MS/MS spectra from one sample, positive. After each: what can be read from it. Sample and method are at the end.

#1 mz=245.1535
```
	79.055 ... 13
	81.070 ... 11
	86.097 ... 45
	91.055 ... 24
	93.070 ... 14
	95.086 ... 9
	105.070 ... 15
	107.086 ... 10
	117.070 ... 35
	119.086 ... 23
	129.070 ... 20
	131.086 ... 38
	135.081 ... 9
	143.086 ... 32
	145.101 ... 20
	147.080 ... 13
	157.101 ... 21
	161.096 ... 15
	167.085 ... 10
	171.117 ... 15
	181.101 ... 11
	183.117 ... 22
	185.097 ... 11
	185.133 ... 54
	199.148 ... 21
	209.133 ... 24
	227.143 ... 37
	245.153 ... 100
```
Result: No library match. Formula: undetermined. Neutral losses: H2O to 227.143, 2 H2O to 209.133, CH2O2 to 199.148, C2H4O2 to 185.133. By mass alone: 171.117 C13H15+, 157.101 C12H13+, 145.101 C11H13+, 143.086 C11H11+, 135.081 C9H11O+, 131.086 C10H11+, 129.070 C10H9+, 119.086 C9H11+, 117.070 C9H9+, 107.086 C8H11+, 105.070 C8H9+, 95.086 C7H11+, 93.070 C7H9+, 91.055 C7H7+, 86.097 C5H12N+, 81.070 C6H9+. Often a marker: 91.055 (benzyl or tropylium), 86.097 (leucine or isoleucine immonium); isomers are possible. Elutes at 555 s.

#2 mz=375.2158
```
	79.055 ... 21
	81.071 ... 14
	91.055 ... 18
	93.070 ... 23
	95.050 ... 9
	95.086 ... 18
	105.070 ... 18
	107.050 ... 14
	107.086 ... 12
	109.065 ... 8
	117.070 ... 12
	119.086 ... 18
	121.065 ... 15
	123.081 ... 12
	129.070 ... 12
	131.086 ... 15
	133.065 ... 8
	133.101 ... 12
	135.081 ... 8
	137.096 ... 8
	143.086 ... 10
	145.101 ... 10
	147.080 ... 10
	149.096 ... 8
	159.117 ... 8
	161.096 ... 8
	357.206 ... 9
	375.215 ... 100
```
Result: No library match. Formula: undetermined. Neutral losses: H2O to 357.206. By mass alone: 159.117 C12H15+, 149.096 C10H13O+, 145.101 C11H13+, 143.086 C11H11+, 137.096 C9H13O+, 135.081 C9H11O+, 133.101 C10H13+, 131.086 C10H11+, 129.070 C10H9+, 123.081 C8H11O+, 121.065 C8H9O+, 119.086 C9H11+, 117.070 C9H9+, 109.065 C7H9O+, 107.086 C8H11+, 107.050 C7H7O+, 105.070 C8H9+, 95.086 C7H11+, 95.050 C6H7O+, 93.070 C7H9+, 91.055 C7H7+, 81.071 C6H9+. Often a marker: 91.055 (benzyl or tropylium); isomers are possible. Elutes at 551 s.

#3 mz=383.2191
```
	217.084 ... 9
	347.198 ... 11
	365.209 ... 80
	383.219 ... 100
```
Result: Tentatively Iloprost, CC#CCC(C)C(O)C=CC1C(O)CC2CC(=CCCCC(=O)O)CC21 (C22H32O4, [M+Na]+). Elutes at 567 s.
Peaks:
- m/z 217.084 C11H14NaO3+
- m/z 365.209 C22H30NaO3+
- m/z 383.219 C22H32NaO4+ precursor
Ranked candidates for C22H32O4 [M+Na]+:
- Iloprost, CC#CCC(C)C(O)C=CC1C(O)CC2CC(=CCCCC(=O)O)CC21 (0.67)
- O=C(O)CCCC=C1CC2CC(O)C(C#CC(O)C3CCCCC3)C2C1 (0.11)
- CC#CCC(C)CC=C(O)C1C(O)CC2C=C(CCCCC(=O)O)CC21 (0.04)
- O=C(O)CCCC=C1CC2C1CCC(O)C2C#CCC1(O)CCCCC1 (0.04)
- not listed (0.14)

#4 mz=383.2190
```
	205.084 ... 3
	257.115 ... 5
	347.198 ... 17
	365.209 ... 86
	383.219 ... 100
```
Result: Tentatively Iloprost, CC#CCC(C)C(O)C=CC1C(O)CC2CC(=CCCCC(=O)O)CC21 (C22H32O4, [M+Na]+). Elutes at 555 s.
Peaks:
- m/z 257.115 C14H18NaO3+
- m/z 365.209 C22H30NaO3+
- m/z 383.219 C22H32NaO4+ precursor
Ranked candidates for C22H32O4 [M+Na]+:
- Iloprost, CC#CCC(C)C(O)C=CC1C(O)CC2CC(=CCCCC(=O)O)CC21 (0.67)
- O=C(O)CCCC=C1CC2CC(O)C(C#CC(O)C3CCCCC3)C2C1 (0.11)
- CC#CCC(C)CC=C(O)C1C(O)CC2C=C(CCCCC(=O)O)CC21 (0.04)
- O=C(O)CCCC=C1CC2C1CCC(O)C2C#CCC1(O)CCCCC1 (0.04)
- not listed (0.14)

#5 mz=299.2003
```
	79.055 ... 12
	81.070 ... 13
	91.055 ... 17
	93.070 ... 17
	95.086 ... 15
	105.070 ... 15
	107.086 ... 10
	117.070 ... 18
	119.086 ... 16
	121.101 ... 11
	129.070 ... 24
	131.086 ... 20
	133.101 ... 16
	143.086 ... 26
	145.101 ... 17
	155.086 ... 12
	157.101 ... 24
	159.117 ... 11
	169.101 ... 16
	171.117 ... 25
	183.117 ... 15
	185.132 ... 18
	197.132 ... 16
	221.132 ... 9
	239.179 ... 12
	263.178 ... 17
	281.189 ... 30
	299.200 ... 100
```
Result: Composition C20H27O2+; not identified further. Elutes at 572 s.
Peaks:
- m/z 79.055 C6H7+
- m/z 81.070 C6H9+
- m/z 91.055 C7H7+
- m/z 93.070 C7H9+
- m/z 95.086 C7H11+
- m/z 105.070 C8H9+
- m/z 107.086 C8H11+
- m/z 117.070 C9H9+
- m/z 119.086 C9H11+
- m/z 121.101 C9H13+
- m/z 129.070 C10H9+
- m/z 131.086 C10H11+
- m/z 133.101 C10H13+
- m/z 143.086 C11H11+
- m/z 145.101 C11H13+
- m/z 155.086 C12H11+
- m/z 157.101 C12H13+
- m/z 159.117 C12H15+
- m/z 169.101 C13H13+
- m/z 171.117 C13H15+
- m/z 183.117 C14H15+
- m/z 185.132 C14H17+
- m/z 197.132 C15H17+
- m/z 221.132 C17H17+
- m/z 239.179 C18H23+
- m/z 299.200 C20H27O2+ precursor

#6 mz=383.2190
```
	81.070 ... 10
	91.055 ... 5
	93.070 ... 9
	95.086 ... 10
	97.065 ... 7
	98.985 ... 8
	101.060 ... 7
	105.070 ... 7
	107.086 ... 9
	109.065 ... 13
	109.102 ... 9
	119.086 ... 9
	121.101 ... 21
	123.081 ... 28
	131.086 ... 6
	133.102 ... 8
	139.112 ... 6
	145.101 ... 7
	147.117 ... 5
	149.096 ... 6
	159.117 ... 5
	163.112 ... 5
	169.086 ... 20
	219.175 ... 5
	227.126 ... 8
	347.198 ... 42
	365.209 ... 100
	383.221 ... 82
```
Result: Likely Iloprost, CC#CCC(C)C(O)C=CC1C(O)CC2CC(=CCCCC(=O)O)CC21 (C22H32O4, [M+Na]+). Elutes at 536 s.
Peaks:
- m/z 81.070 C6H9+
- m/z 91.055 C7H7+
- m/z 93.070 C7H9+
- m/z 95.086 C7H11+
- m/z 97.065 C6H9O+
- m/z 101.060 C5H9O2+
- m/z 105.070 C8H9+
- m/z 107.086 C8H11+
- m/z 109.065 C7H9O+
- m/z 109.102 C8H13+
- m/z 119.086 C9H11+
- m/z 121.101 C9H13+
- m/z 123.081 C8H11O+
- m/z 131.086 C10H11+
- m/z 133.102 C10H13+
- m/z 139.112 C9H15O+
- m/z 145.101 C11H13+
- m/z 147.117 C11H15+
- m/z 149.096 C10H13O+
- m/z 159.117 C12H15+
- m/z 163.112 C11H15O+
- m/z 169.086 C9H13O3+
- m/z 219.175 C15H23O+
- m/z 227.126 C10H20NaO4+
- m/z 365.209 C22H30NaO3+
- m/z 383.221 C22H32NaO4+ precursor
Ranked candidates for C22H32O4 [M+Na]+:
- Iloprost, CC#CCC(C)C(O)C=CC1C(O)CC2CC(=CCCCC(=O)O)CC21 (0.78)
- not listed (0.22)

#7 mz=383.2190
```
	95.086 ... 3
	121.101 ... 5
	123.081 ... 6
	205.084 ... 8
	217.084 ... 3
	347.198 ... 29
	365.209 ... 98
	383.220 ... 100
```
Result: Tentatively Iloprost, CC#CCC(C)C(O)C=CC1C(O)CC2CC(=CCCCC(=O)O)CC21 (C22H32O4, [M+Na]+). Elutes at 543 s.
Peaks:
- m/z 121.101 C9H13+
- m/z 123.081 C8H11O+
- m/z 205.084 C10H14NaO3+
- m/z 365.209 C22H30NaO3+
- m/z 383.220 C22H32NaO4+ precursor
Ranked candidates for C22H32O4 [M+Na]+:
- Iloprost, CC#CCC(C)C(O)C=CC1C(O)CC2CC(=CCCCC(=O)O)CC21 (0.64)
- O=C(O)CCCC=C1CC2CC(O)C(C#CC(O)C3CCCCC3)C2C1 (0.11)
- CC#CCC(C)CC=C(O)C1C(O)CC2C=C(CCCCC(=O)O)CC21 (0.04)
- O=C(O)CCCC=C1CC2C1CCC(O)C2C#CCC1(O)CCCCC1 (0.04)
- not listed (0.17)

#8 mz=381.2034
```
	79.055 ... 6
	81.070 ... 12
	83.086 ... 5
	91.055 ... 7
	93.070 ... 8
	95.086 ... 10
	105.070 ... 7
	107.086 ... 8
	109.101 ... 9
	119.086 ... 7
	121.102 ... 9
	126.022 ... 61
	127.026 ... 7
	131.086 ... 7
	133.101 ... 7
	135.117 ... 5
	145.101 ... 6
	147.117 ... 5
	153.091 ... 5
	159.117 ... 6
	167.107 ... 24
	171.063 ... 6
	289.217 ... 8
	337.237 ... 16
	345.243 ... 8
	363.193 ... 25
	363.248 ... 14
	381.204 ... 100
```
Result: Likely formula C22H30O4 ([M+Na]+, ion C22H30NaO4+). Elutes at 585 s.
Peaks:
- m/z 79.055 C6H7+
- m/z 81.070 C6H9+
- m/z 83.086 C6H11+
- m/z 91.055 C7H7+
- m/z 93.070 C7H9+
- m/z 95.086 C7H11+
- m/z 105.070 C8H9+
- m/z 107.086 C8H11+
- m/z 109.101 C8H13+
- m/z 119.086 C9H11+
- m/z 121.102 C9H13+
- m/z 131.086 C10H11+
- m/z 133.101 C10H13+
- m/z 135.117 C10H15+
- m/z 145.101 C11H13+
- m/z 147.117 C11H15+
- m/z 153.091 C9H13O2+
- m/z 159.117 C12H15+
- m/z 167.107 C10H15O2+
- m/z 171.063 C6H12NaO4+
- m/z 289.217 C19H29O2+
- m/z 363.193 C22H28NaO3+
- m/z 381.204 C22H30NaO4+ precursor
Ranked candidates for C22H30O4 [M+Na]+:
- Canrenoic acid, CC12CCC(=O)C=C1C=CC1C2CCC2(C)C1CCC2(O)CCC(=O)O (0.10)
- CCC=CCC=CCC=CCC1C(=O)C=CC1C=CC(O)CCC(=O)O (0.04)
- not listed (0.86)

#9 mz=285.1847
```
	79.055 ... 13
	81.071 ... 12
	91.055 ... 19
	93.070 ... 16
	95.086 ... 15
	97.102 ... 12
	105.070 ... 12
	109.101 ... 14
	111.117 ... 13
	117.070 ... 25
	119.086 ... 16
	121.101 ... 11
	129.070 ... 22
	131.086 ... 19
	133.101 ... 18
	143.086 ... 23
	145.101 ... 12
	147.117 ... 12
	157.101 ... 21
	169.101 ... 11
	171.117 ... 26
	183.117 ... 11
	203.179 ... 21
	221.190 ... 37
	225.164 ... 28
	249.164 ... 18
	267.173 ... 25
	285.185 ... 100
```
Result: Composition C19H25O2+; not identified further. Elutes at 554 s.
Peaks:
- m/z 79.055 C6H7+
- m/z 81.071 C6H9+
- m/z 91.055 C7H7+
- m/z 93.070 C7H9+
- m/z 95.086 C7H11+
- m/z 97.102 C7H13+
- m/z 105.070 C8H9+
- m/z 109.101 C8H13+
- m/z 111.117 C8H15+
- m/z 117.070 C9H9+
- m/z 119.086 C9H11+
- m/z 121.101 C9H13+
- m/z 129.070 C10H9+
- m/z 131.086 C10H11+
- m/z 133.101 C10H13+
- m/z 143.086 C11H11+
- m/z 145.101 C11H13+
- m/z 147.117 C11H15+
- m/z 157.101 C12H13+
- m/z 169.101 C13H13+
- m/z 171.117 C13H15+
- m/z 183.117 C14H15+
- m/z 203.179 C15H23+
- m/z 225.164 C17H21+
- m/z 249.164 C19H21+
- m/z 285.185 C19H25O2+ precursor

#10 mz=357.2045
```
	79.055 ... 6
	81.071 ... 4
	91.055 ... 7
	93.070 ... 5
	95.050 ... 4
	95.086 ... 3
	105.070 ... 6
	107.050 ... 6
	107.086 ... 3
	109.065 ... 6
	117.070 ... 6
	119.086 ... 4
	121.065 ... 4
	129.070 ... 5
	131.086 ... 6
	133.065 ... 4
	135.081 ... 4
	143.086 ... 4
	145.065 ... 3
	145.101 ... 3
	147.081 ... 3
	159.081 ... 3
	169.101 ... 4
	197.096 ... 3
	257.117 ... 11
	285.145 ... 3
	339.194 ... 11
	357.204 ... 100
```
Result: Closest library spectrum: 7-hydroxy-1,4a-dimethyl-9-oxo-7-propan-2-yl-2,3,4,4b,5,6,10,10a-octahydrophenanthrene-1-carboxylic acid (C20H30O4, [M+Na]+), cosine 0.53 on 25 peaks; too weak to name it. Formula: undetermined. Neutral losses: H2O to 339.194. By mass alone: 169.101 C13H13+, 145.101 C11H13+, 143.086 C11H11+, 135.081 C9H11O+, 131.086 C10H11+, 129.070 C10H9+, 121.065 C8H9O+, 119.086 C9H11+, 117.070 C9H9+, 109.065 C7H9O+, 107.086 C8H11+, 107.050 C7H7O+, 105.070 C8H9+, 95.086 C7H11+, 95.050 C6H7O+, 93.070 C7H9+, 91.055 C7H7+. Often a marker: 91.055 (benzyl or tropylium); isomers are possible. Elutes at 569 s.

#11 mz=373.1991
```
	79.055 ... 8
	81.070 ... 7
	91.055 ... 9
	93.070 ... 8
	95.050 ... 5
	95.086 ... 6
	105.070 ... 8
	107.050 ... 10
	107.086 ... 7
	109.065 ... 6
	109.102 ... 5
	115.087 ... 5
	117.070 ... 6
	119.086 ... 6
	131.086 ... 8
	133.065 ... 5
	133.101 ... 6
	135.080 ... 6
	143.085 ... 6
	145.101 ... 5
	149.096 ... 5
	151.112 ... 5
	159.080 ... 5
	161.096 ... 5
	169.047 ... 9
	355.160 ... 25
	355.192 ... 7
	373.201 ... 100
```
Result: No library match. Formula: undetermined. By mass alone: 159.080 C11H11O+, 151.112 C10H15O+, 149.096 C10H13O+, 145.101 C11H13+, 143.085 C11H11+, 135.080 C9H11O+, 133.101 C10H13+, 131.086 C10H11+, 119.086 C9H11+, 117.070 C9H9+, 115.087 C5H11N2O+, 109.102 C8H13+, 109.065 C7H9O+, 107.086 C8H11+, 107.050 C7H7O+, 105.070 C8H9+, 95.086 C7H11+, 95.050 C6H7O+, 93.070 C7H9+, 91.055 C7H7+, 81.070 C6H9+, 79.055 C6H7+. Often a marker: 91.055 (benzyl or tropylium); isomers are possible. Elutes at 548 s.

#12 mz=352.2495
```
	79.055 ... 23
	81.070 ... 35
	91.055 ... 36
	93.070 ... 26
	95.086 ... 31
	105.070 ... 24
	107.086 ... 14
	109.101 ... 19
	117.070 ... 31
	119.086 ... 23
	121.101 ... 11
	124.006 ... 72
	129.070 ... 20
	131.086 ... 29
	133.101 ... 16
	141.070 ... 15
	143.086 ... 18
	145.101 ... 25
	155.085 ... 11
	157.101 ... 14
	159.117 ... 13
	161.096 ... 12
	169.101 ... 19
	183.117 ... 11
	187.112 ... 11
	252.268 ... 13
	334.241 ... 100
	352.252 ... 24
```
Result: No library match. Formula: undetermined. By mass alone: 159.117 C12H15+, 145.101 C11H13+, 143.086 C11H11+, 141.070 C11H9+, 133.101 C10H13+, 131.086 C10H11+, 129.070 C10H9+, 121.101 C9H13+, 119.086 C9H11+, 117.070 C9H9+, 109.101 C8H13+, 107.086 C8H11+, 105.070 C8H9+, 95.086 C7H11+, 93.070 C7H9+, 91.055 C7H7+, 81.070 C6H9+, 79.055 C6H7+. Often a marker: 91.055 (benzyl or tropylium); isomers are possible. Elutes at 583 s.

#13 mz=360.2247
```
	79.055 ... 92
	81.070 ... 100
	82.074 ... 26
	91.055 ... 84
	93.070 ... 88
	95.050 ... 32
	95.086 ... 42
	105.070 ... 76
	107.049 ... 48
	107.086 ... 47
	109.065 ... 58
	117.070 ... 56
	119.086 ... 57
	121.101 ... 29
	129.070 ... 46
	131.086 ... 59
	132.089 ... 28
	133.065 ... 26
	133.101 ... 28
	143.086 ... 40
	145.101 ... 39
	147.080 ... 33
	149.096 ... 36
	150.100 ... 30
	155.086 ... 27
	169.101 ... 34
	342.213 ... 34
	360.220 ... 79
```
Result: Composition C22H31O4+; not identified further. The selected precursor is its M+1 isotope peak. Elutes at 552 s.

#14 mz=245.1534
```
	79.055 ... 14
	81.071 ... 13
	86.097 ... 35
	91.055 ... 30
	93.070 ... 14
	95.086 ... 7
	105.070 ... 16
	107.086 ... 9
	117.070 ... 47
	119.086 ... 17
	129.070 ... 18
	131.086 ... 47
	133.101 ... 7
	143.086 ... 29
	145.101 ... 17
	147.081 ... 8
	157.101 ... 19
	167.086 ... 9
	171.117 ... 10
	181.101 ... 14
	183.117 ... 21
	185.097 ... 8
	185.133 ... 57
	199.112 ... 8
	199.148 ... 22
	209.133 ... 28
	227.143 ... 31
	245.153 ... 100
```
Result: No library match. Formula: undetermined. Neutral losses: H2O to 227.143, 2 H2O to 209.133, CH2O2 to 199.148, C2H4O2 to 185.133. By mass alone: 171.117 C13H15+, 157.101 C12H13+, 145.101 C11H13+, 143.086 C11H11+, 133.101 C10H13+, 131.086 C10H11+, 129.070 C10H9+, 119.086 C9H11+, 117.070 C9H9+, 107.086 C8H11+, 105.070 C8H9+, 95.086 C7H11+, 93.070 C7H9+, 91.055 C7H7+, 86.097 C5H12N+. Often a marker: 91.055 (benzyl or tropylium), 86.097 (leucine or isoleucine immonium); isomers are possible. Elutes at 539 s.

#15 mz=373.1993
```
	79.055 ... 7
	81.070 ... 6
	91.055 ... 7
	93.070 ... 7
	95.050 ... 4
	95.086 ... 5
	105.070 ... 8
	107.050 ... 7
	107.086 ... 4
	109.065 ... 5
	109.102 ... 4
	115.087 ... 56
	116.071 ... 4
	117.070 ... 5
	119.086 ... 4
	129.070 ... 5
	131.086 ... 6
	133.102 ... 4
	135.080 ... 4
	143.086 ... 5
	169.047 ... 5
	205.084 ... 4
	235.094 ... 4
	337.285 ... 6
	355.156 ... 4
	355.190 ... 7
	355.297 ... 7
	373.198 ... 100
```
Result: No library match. Formula: undetermined. Neutral losses: H2O to 355.190. By mass alone: 143.086 C11H11+, 135.080 C9H11O+, 133.102 C10H13+, 131.086 C10H11+, 129.070 C10H9+, 119.086 C9H11+, 117.070 C9H9+, 116.071 C5H10NO2+, 115.087 C5H11N2O+, 109.102 C8H13+, 109.065 C7H9O+, 107.086 C8H11+, 107.050 C7H7O+, 105.070 C8H9+, 95.086 C7H11+, 95.050 C6H7O+, 93.070 C7H9+, 91.055 C7H7+, 81.070 C6H9+. Elutes at 535 s.

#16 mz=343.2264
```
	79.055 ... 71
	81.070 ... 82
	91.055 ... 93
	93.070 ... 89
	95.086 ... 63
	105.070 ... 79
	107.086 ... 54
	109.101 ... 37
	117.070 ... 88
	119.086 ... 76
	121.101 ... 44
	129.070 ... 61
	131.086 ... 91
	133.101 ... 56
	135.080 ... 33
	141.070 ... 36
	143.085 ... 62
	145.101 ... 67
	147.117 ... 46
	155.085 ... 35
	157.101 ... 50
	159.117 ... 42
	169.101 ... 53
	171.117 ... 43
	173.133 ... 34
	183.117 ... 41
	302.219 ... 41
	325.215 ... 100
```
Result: Composition C22H31O3+; not identified further. Elutes at 604 s.
Peaks:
- m/z 79.055 C6H7+
- m/z 81.070 C6H9+
- m/z 91.055 C7H7+
- m/z 93.070 C7H9+
- m/z 95.086 C7H11+
- m/z 105.070 C8H9+
- m/z 107.086 C8H11+
- m/z 109.101 C8H13+
- m/z 117.070 C9H9+
- m/z 119.086 C9H11+
- m/z 121.101 C9H13+
- m/z 129.070 C10H9+
- m/z 131.086 C10H11+
- m/z 133.101 C10H13+
- m/z 135.080 C9H11O+
- m/z 141.070 C11H9+
- m/z 143.085 C11H11+
- m/z 145.101 C11H13+
- m/z 147.117 C11H15+
- m/z 155.085 C12H11+
- m/z 157.101 C12H13+
- m/z 159.117 C12H15+
- m/z 169.101 C13H13+
- m/z 171.117 C13H15+
- m/z 173.133 C13H17+
- m/z 183.117 C14H15+
Ranked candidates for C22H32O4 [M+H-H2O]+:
- Iloprost, CC#CCC(C)C(O)C=CC1C(O)CC2CC(=CCCCC(=O)O)CC21 (0.14)
- not listed (0.86)

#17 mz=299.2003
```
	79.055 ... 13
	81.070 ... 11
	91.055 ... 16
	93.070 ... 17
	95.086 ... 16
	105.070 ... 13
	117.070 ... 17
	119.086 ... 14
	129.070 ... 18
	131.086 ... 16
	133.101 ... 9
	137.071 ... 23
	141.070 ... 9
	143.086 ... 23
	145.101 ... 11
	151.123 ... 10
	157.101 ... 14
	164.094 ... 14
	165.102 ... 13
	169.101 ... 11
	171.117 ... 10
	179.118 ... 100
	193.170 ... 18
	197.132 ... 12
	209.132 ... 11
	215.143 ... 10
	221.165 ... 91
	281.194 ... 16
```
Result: Composition C20H27O2+; not identified further. Elutes at 606 s.

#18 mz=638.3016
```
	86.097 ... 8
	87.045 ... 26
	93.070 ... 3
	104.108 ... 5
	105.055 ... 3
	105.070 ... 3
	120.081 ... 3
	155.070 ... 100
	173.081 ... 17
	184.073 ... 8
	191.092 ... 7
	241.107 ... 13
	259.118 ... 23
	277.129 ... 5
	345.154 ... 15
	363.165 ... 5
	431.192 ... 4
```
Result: Likely CC(O)CC(=O)OC(C)CC(=O)OC(C)CC(=O)OC(C)CC(=O)OC(C)CC(=O)OC(C)CC(=O)OC(C)CC(=O)O (C28H44O15, [M+NH4]+). Elutes at 535 s.
Peaks:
- m/z 87.045 C4H7O2+
- m/z 155.070 C8H11O3+
- m/z 173.081 C8H13O4+
- m/z 191.092 C8H15O5+
- m/z 241.107 C12H17O5+
- m/z 259.118 C12H19O6+
- m/z 277.129 C12H21O7+
- m/z 345.154 C16H25O8+
- m/z 363.165 C16H27O9+
- m/z 431.192 C20H31O10+
Ranked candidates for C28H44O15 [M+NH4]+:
- CC(O)CC(=O)OC(C)CC(=O)OC(C)CC(=O)OC(C)CC(=O)OC(C)CC(=O)OC(C)CC(=O)OC(C)CC(=O)O (0.73)
- not listed (0.27)

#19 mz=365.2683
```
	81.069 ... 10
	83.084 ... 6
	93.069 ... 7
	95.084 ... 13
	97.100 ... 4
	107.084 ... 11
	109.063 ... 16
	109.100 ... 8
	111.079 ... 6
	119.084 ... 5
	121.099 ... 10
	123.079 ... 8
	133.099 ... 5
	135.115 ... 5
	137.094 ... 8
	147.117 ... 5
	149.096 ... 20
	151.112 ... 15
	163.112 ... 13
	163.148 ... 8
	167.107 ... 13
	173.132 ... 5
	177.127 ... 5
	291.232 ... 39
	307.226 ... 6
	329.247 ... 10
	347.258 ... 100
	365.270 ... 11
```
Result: Likely formula C22H36O4 ([M+H]+, ion C22H37O4+). Elutes at 598 s.
Peaks:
- m/z 147.117 C11H15+
- m/z 149.096 C10H13O+
- m/z 151.112 C10H15O+
- m/z 163.112 C11H15O+
- m/z 163.148 C12H19+
- m/z 167.107 C10H15O2+
- m/z 173.132 C13H17+
- m/z 177.127 C12H17O+
- m/z 291.232 C19H31O2+
- m/z 307.226 C19H31O3+
- m/z 329.247 C22H33O2+
- m/z 347.258 C22H35O3+
- m/z 365.270 C22H37O4+ precursor

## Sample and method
Organism listed for the study: Lingulodinium
Mass spectrometer: Q Exactive
Material: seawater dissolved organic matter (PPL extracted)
Method: positive mode
Setting: coastal pier, red tide bloom
Title: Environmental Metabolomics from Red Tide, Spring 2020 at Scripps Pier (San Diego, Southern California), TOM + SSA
